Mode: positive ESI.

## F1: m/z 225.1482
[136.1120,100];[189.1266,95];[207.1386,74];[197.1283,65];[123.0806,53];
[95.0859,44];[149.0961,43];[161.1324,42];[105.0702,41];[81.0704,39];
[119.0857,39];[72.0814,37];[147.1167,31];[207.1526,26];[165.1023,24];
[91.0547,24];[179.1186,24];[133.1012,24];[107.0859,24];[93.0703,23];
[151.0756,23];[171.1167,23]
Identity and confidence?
The ion is C13H21O3+. Confidence 0.99. Eluted at 8.9 min.
Fragment ions: 207.1386: C13H19O2+ (loss of H2O); 171.1167: C13H15+ (loss of 3 H2O); 161.1324: C12H17+ (loss of CH2O2 + H2O); 151.0756: C9H11O2+ (loss of C4H10O); 149.0961: C10H13O+ (loss of C3H8O2); 147.1167: C11H15+ (loss of C2H6O3); 133.1012: C10H13+ (loss of C3H8O3); 123.0806: C8H11O+ (loss of C5H10O2); 119.0857: C9H11+ (loss of C4H10O3); 107.0859: C8H11+ (loss of C5H10O3); 105.0702: C8H9+ (loss of C5H12O3); 95.0859: C7H11+ (loss of C6H10O3); 93.0703: C7H9+ (loss of C6H12O3); 91.0547: C7H7+ (loss of C6H14O3); 81.0704: C6H9+ (loss of C7H12O3)

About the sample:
Mass spectrometer: Q Exactive
Sample metadata: medium: modified maltose-yeast extract-malt extract agar; run type: medium control
Study: Metabolomics of plant pathogen Streptomyces sp. 11-1-2
